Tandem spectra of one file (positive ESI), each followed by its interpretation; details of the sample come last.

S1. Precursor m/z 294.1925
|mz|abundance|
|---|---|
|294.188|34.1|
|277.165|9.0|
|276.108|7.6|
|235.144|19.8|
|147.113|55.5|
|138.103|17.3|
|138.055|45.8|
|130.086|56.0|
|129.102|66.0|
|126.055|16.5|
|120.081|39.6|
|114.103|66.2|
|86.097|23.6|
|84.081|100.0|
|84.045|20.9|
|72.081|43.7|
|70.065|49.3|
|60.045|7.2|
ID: Best ion formula, uncertain: C14H24N5O2+. (p = 0.53). Elutes at 0.3 min.
Fragment ions: 60.045 C2H6NO+ | 70.065 C4H8N+ | 72.081 C4H10N+ | 84.045 C4H6NO+ | 84.081 C5H10N+ | 86.097 C5H12N+ | 114.103 C5H12N3+ | 120.081 C8H10N+ | 126.055 C6H8NO2+ | 129.102 C6H13N2O+ | 130.086 C6H12NO2+ | 138.055 C7H8NO2+ | 138.103 C7H12N3+ | 147.113 C6H15N2O2+ | 235.144 C13H19N2O2+ (CH5N3 lost)

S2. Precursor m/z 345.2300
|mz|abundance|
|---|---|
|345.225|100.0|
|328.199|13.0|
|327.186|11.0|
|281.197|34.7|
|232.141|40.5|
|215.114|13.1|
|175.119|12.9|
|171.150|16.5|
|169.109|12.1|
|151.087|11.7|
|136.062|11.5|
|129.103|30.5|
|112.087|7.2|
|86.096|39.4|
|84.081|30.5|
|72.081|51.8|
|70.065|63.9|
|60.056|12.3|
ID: Small ions: 171.150 C9H19N2O+, 169.109 C7H13N4O+, 151.087 C8H11N2O+, 136.062 C5H6N5+, 129.103 C6H13N2O+, 112.087 C5H10N3+, 86.096 C5H12N+, 84.081 C5H10N+, 72.081 C4H10N+, 70.065 C4H8N+. Possible markers: 136.062 (protonated adenine), 86.096 (leucine or isoleucine immonium), 84.081 (lysine or pipecolate immonium). Elutes at 0.5 min.

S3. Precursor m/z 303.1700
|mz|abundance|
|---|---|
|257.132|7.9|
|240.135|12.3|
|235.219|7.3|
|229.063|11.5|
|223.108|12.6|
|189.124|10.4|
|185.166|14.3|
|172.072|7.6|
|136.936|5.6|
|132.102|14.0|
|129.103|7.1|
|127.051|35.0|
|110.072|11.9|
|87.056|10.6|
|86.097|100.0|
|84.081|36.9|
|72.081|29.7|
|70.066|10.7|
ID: Best ion formula, uncertain: C17H23N2O3+. This spectrum alone may not be enough to confirm it. (p = 0.77). Elutes at 0.6 min.
Fragment ions: 70.066 C4H8N+ | 72.081 C4H10N+ | 84.081 C5H10N+ | 86.097 C5H12N+ | 87.056 C3H7N2O+ | 127.051 C5H7N2O2+ | 129.103 C6H13N2O+ | 132.102 C6H14NO2+ | 189.124 C8H17N2O3+ | 223.108 C11H15N2O3+ (C6H8 lost)

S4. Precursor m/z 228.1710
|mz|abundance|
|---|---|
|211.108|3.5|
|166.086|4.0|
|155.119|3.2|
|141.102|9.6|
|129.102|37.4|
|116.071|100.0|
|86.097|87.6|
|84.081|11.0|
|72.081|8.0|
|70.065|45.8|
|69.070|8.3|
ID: Best ion formula, uncertain: C11H22N3O2+. Class: Carboxylic acids and derivatives. (p = 0.66). Elutes at 0.7 min.
Fragment ions: 69.070 C5H9+ | 70.065 C4H8N+ | 72.081 C4H10N+ | 84.081 C5H10N+ | 86.097 C5H12N+ | 116.071 C5H10NO2+ | 129.102 C6H13N2O+ (C5H9NO lost) | 141.102 C7H13N2O+ (C4H9NO lost)

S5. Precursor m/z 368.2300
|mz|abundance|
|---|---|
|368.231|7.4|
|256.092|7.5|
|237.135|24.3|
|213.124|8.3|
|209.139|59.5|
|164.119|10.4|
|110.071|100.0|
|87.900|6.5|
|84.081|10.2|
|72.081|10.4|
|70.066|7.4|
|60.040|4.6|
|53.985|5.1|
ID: Ion C17H30N5O4+, likely [M+H]+ of C17H29N5O4; structure open. (p = 0.95). Elutes at 0.7 min.
Fragment ions: 70.066 C4H8N+ | 72.081 C4H10N+ | 84.081 C5H10N+ | 110.071 C5H8N3+ | 164.119 C9H14N3+ | 209.139 C10H17N4O+ | 213.124 C10H17N2O3+ | 237.135 C11H17N4O2+ | 368.231 precursor
Candidates for C17H29N5O4 [M+H]+, with the chance of each: CCC(C)C(NC(=O)C(NC(=O)C(N)Cc1cnc[nH]1)C(C)C)C(=O)O: 0.17 | CC(C)CC(NC(=O)C(NC(=O)C(N)Cc1cnc[nH]1)C(C)C)C(=O)O: 0.06 | other: 0.77

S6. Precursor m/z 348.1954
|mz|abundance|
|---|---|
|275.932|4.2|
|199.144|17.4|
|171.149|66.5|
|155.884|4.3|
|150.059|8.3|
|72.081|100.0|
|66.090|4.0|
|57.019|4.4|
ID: Tentatively Val-Val-Met, CSCCC(NC(=O)C(NC(=O)C(N)C(C)C)C(C)C)C(=O)O or a related isomer (C15H29N3O4S, [M+H]+). (p = 0.53). Elutes at 1.7 min.
Fragment ions: 72.081 C4H10N+ | 150.059 C5H12NO2S+ | 171.149 C9H19N2O+ | 199.144 C10H19N2O2+
Candidates for C15H29N3O4S [M+H]+, with the chance of each: Val-Val-Met, CSCCC(NC(=O)C(NC(=O)C(N)C(C)C)C(C)C)C(=O)O: 0.53 | other: 0.47

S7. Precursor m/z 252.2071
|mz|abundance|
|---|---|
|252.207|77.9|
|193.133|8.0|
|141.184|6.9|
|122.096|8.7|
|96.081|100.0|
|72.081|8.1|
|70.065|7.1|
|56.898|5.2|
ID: Best ion formula, uncertain: C14H26N3O+. (p = 0.51). Elutes at 1.9 min.
Fragment ions: 70.065 C4H8N+ | 72.081 C4H10N+ | 96.081 C6H10N+ | 122.096 C8H12N+ | 193.133 C11H17N2O+ (C3H9N lost) | 252.207 precursor
Candidates for C14H25N3O [M+H]+, with the chance of each: 1-propyl-3-(((2R,4S,8R)-8-vinylquinuclidin-2-yl)methyl)urea, C=CC1CN2CCC1CC2CNC(=O)NCCC: 0.11 | Cc1ccc(C)n1NC(=O)CN(C(C)C)C(C)C: 0.03 | C=CC1CN2CCC1CC2CNC(=O)NC(C)C: 0.03 | other: 0.83

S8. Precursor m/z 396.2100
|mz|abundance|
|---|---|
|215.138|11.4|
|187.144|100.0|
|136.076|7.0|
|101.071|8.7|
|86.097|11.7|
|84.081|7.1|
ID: Small ions: 136.076 C8H10NO+, 101.071 C4H9N2O+, 86.097 C5H12N+, 84.081 C5H10N+. Elutes at 2.0 min.

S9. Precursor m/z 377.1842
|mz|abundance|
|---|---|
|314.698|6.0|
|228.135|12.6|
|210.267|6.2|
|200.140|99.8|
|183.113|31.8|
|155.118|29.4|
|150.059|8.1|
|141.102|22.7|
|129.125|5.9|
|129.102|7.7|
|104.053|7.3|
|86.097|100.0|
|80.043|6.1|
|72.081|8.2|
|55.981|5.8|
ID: Tentatively Ile-Asn-Met, CCC(C)C(N)C(=O)NC(CC(N)=O)C(=O)NC(CCSC)C(=O)O or a related isomer (C15H28N4O5S, [M+H]+). Class: Polypeptides. (p = 0.51). Elutes at 2.0 min.
Fragment ions: 72.081 C4H10N+ | 86.097 C5H12N+ | 104.053 C4H10NS+ | 129.102 C6H13N2O+ | 141.102 C7H13N2O+ | 150.059 C5H12NO2S+ | 155.118 C8H15N2O+ | 183.113 C9H15N2O2+ | 200.140 C9H18N3O2+ | 228.135 C10H18N3O3+

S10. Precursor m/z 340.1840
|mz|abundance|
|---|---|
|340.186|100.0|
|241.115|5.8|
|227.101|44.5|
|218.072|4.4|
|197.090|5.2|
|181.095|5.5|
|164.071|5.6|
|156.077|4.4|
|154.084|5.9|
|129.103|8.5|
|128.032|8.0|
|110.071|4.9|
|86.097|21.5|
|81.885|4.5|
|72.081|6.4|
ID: Best ion formula, uncertain: C14H27N3NaO5+. (p = 0.65). Elutes at 2.1 min.
Fragment ions: 72.081 C4H10N+ | 86.097 C5H12N+ | 110.071 C5H8N3+ | 128.032 C3H7NNaO3+ | 129.103 C6H13N2O+ | 154.084 C6H13NNaO2+ | 156.077 C6H10N3O2+ | 164.071 C9H10NO2+ | 181.095 C7H14N2NaO2+ | 197.090 C7H14N2NaO3+ | 227.101 C8H16N2NaO4+ | 340.186 precursor

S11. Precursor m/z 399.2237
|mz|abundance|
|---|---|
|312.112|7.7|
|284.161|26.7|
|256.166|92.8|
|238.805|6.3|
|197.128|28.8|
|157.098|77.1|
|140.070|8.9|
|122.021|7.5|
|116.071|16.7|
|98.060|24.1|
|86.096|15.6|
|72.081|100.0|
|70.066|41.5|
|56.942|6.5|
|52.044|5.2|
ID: Ion C18H31N4O6+, likely [M+H]+ of C18H30N4O6; structure open. (p = 0.83). Elutes at 2.1 min.
Fragment ions: 70.066 C4H8N+ | 72.081 C4H10N+ | 86.096 C5H12N+ | 98.060 C5H8NO+ | 116.071 C5H10NO2+ | 140.070 C7H10NO2+ | 157.098 C7H13N2O2+ | 197.128 C10H17N2O2+ | 256.166 C12H22N3O3+ | 284.161 C13H22N3O4+

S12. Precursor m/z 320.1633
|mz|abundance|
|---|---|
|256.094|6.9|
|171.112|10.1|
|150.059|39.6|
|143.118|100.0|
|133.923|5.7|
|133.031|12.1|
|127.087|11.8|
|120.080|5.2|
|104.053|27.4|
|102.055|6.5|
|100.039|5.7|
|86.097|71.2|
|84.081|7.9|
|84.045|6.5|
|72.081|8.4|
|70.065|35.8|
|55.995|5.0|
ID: Best ion formula, uncertain: C16H22N3O4+. (p = 0.72). Elutes at 2.2 min.
Fragment ions: 70.065 C4H8N+ | 72.081 C4H10N+ | 84.045 C4H6NO+ | 84.081 C5H10N+ | 86.097 C5H12N+ | 100.039 C4H6NO2+ | 102.055 C4H8NO2+ | 120.080 C8H10N+ | 127.087 C6H11N2O+ | 143.118 C7H15N2O+ | 171.112 C8H15N2O2+
Candidates for C16H21N3O4 [M+H]+, with the chance of each: Pro-Gly-Phe, O=C(CNC(=O)C1CCCN1)NC(Cc1ccccc1)C(=O)O: 0.13 | Phe-Pro-Gly, NC(Cc1ccccc1)C(=O)N1CCCC1C(=O)NCC(=O)O: 0.08 | Gly-Pro-Phe, NCC(=O)N1CCCC1C(=O)NC(Cc1ccccc1)C(=O)O: 0.06 | other: 0.73

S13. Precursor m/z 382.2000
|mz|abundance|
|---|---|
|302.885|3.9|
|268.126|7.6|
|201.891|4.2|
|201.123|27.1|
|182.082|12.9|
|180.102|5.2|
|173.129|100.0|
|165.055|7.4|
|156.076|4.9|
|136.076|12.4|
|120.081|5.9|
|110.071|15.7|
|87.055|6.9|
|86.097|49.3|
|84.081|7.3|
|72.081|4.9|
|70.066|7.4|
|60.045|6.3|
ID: Small ions: 173.129 C8H17N2O2+, 136.076 C8H10NO+, 120.081 C8H10N+, 110.071 C5H8N3+, 87.055 C3H7N2O+, 86.097 C5H12N+, 84.081 C5H10N+, 70.066 C4H8N+, 60.045 C2H6NO+. Possible markers: 110.071 (histidine immonium), 86.097 (leucine or isoleucine immonium). Elutes at 2.2 min.

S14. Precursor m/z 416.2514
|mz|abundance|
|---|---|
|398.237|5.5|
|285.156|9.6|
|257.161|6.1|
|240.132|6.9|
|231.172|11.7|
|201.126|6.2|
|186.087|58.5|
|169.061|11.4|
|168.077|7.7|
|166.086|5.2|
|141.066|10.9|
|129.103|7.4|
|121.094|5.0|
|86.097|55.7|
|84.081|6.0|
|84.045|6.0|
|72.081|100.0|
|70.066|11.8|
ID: Ion C18H34N5O6+, likely [M+H]+ of C18H33N5O6; structure open. (p = 0.84). Elutes at 2.3 min.
Fragment ions: 70.066 C4H8N+ | 72.081 C4H10N+ | 84.045 C4H6NO+ | 84.081 C5H10N+ | 86.097 C5H12N+ | 129.103 C6H13N2O+ | 141.066 C6H9N2O2+ | 166.086 C9H12NO2+ | 168.077 C7H10N3O2+ | 169.061 C7H9N2O3+ | 186.087 C7H12N3O3+ | 257.161 C11H21N4O3+ | 285.156 C12H21N4O4+

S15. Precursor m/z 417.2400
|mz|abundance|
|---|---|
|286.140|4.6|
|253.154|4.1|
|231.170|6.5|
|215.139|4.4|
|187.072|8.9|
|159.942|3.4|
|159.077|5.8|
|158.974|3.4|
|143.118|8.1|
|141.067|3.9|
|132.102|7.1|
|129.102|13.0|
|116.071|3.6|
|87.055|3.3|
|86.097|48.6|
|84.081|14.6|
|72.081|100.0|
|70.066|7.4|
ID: Small ions: 143.118 C7H15N2O+, 132.102 C6H14NO2+, 129.102 C6H13N2O+, 86.097 C5H12N+, 84.081 C5H10N+, 72.081 C4H10N+, 70.066 C4H8N+. Possible markers: 86.097 (leucine or isoleucine immonium). Elutes at 2.4 min.

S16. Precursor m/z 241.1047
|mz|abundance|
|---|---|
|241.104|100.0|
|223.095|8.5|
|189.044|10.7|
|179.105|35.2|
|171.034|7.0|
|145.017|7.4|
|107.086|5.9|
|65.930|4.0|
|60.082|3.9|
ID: Best ion formula, uncertain: C10H18NaO5+. (p = 0.73). Elutes at 2.6 min.
Fragment ions: 107.086 C8H11+ | 179.105 C9H16NaO2+ (CH2O3 lost) | 223.095 C10H16NaO4+ (H2O lost) | 241.104 precursor
Candidates for C10H18O5 [M+Na]+, with the chance of each: Hydroxysebacic acid, O=C(O)CCCCCCC(O)CC(=O)O: 0.20 | other: 0.80

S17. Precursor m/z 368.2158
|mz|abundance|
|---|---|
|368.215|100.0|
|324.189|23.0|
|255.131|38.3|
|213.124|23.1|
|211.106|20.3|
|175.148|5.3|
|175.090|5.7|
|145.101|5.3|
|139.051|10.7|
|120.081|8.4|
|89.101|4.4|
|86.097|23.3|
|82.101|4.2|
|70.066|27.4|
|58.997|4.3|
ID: Composition C16H31N3NaO5+; not identified further. Class: Polypeptides. This ion alone may not settle the call. (p = 0.91). Elutes at 2.7 min.
Fragment ions: 70.066 C4H8N+ | 86.097 C5H12N+ | 120.081 C8H10N+ | 139.051 C6H7N2O2+ | 145.101 C11H13+ | 175.148 C13H19+ | 211.106 C8H16N2NaO3+ | 213.124 C10H17N2O3+ | 324.189 C14H27N3NaO4+ (C2H4O lost) | 368.215 precursor

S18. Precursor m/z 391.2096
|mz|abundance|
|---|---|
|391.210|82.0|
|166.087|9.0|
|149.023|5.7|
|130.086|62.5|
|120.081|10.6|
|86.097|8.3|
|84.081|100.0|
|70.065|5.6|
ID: Small ions: 166.087 C9H12NO2+, 130.086 C6H12NO2+, 120.081 C8H10N+, 86.097 C5H12N+, 84.081 C5H10N+, 70.065 C4H8N+. Possible markers: 84.081 (lysine or pipecolate immonium). Elutes at 2.8 min.

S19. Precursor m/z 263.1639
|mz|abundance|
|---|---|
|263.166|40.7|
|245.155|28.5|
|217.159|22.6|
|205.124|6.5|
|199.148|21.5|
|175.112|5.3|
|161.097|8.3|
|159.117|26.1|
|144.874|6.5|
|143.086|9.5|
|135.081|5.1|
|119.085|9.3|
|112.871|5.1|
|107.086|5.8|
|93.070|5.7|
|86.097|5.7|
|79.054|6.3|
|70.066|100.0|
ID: Neutral losses: H2O to 245.155, CH2O2 to 217.159, CH2O2 + H2O to 199.148. Small ions: 159.117 C12H15+, 143.086 C11H11+, 135.081 C9H11O+, 119.085 C9H11+, 107.086 C8H11+, 93.070 C7H9+, 86.097 C5H12N+, 79.054 C6H7+, 70.066 C4H8N+. Possible markers: 70.066 (proline immonium). Elutes at 2.8 min.

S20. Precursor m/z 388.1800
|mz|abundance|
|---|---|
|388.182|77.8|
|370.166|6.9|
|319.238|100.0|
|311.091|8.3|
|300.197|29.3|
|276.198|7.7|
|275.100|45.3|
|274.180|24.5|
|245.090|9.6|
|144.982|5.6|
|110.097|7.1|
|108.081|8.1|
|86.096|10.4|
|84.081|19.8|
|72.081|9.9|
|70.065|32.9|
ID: Small ions: 110.097 C7H12N+, 108.081 C7H10N+, 86.096 C5H12N+, 84.081 C5H10N+, 72.081 C4H10N+, 70.065 C4H8N+. Possible markers: 84.081 (lysine or pipecolate immonium), 70.065 (proline immonium). Elutes at 3.0 min.

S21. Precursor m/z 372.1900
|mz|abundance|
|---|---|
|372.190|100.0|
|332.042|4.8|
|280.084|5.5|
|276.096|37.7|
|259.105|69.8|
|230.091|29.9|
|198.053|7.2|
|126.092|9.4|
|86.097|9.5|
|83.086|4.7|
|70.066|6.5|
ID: Best ion formula, uncertain: C18H27N3NaO4+. This ion alone may not settle the call. (p = 0.61). Elutes at 3.0 min.
Fragment ions: 70.066 C4H8N+ | 83.086 C6H11+ | 86.097 C5H12N+ | 126.092 C7H12NO+ | 198.053 C10H9NNaO2+ | 230.091 C10H13N3NaO2+ | 259.105 C12H16N2NaO3+ | 276.096 C11H15N3NaO4+ (C7H12 lost) | 372.190 precursor

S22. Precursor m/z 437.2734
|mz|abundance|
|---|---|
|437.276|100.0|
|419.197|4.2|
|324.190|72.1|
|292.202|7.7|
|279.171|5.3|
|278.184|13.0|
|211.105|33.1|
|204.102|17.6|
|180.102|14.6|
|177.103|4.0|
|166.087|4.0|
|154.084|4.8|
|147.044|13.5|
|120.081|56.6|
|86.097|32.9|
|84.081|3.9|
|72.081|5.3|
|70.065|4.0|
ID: Ion C20H38N4NaO5+, likely [M+Na]+ of C20H38N4O5; structure open. This ion alone may not settle the call. (p = 0.86). Elutes at 3.0 min.
Fragment ions: 70.065 C4H8N+ | 72.081 C4H10N+ | 84.081 C5H10N+ | 86.097 C5H12N+ | 120.081 C8H10N+ | 147.044 C9H7O2+ | 154.084 C6H13NNaO2+ | 166.087 C9H12NO2+ | 177.103 C10H13N2O+ | 180.102 C10H14NO2+ | 204.102 C12H14NO2+ | 211.105 C8H16N2NaO3+ | 278.184 C13H25N3NaO2+ | 279.171 C15H23N2O3+ | 292.202 C16H26N3O2+ | 324.190 C14H27N3NaO4+ | 437.276 precursor

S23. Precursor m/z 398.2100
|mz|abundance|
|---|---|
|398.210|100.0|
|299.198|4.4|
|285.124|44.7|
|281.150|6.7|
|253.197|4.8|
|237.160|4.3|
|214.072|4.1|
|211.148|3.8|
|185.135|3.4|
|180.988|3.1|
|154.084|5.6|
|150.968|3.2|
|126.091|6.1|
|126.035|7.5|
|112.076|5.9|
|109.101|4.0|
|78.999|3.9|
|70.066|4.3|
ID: Small ions: 126.091 C7H12NO+, 112.076 C6H10NO+, 109.101 C8H13+, 70.066 C4H8N+. Elutes at 3.1 min.

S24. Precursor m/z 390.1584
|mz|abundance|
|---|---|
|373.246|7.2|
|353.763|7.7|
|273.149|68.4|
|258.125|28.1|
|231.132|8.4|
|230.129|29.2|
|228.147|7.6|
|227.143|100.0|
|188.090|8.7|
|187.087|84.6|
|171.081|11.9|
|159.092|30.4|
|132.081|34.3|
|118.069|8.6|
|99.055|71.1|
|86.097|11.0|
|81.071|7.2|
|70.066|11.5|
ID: Small ions: 159.092 C10H11N2+, 132.081 C9H10N+, 99.055 C4H7N2O+, 86.097 C5H12N+, 70.066 C4H8N+. Possible markers: 159.092 (tryptophan immonium). Elutes at 3.2 min.

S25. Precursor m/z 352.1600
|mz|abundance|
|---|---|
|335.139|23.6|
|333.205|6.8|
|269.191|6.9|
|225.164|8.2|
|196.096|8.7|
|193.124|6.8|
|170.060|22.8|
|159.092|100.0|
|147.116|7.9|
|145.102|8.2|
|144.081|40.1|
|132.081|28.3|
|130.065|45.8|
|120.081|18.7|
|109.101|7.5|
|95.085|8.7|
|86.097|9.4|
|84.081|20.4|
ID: Small ions: 159.092 C10H11N2+, 145.102 C11H13+, 144.081 C10H10N+, 132.081 C9H10N+, 130.065 C9H8N+, 120.081 C8H10N+, 109.101 C8H13+, 95.085 C7H11+, 86.097 C5H12N+, 84.081 C5H10N+. Possible markers: 159.092 (tryptophan immonium), 130.065 (indole methylene), 120.081 (phenylalanine immonium). Elutes at 3.2 min.

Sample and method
Organism: Rattus norvegicus
Acquired on: Q Exactive
Preparation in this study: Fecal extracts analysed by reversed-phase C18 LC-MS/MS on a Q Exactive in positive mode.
Material: feces
Setting: normal light-dark cycle
Treatment: control diet
Data set: ONR Primary - Rat - fecal
Accession: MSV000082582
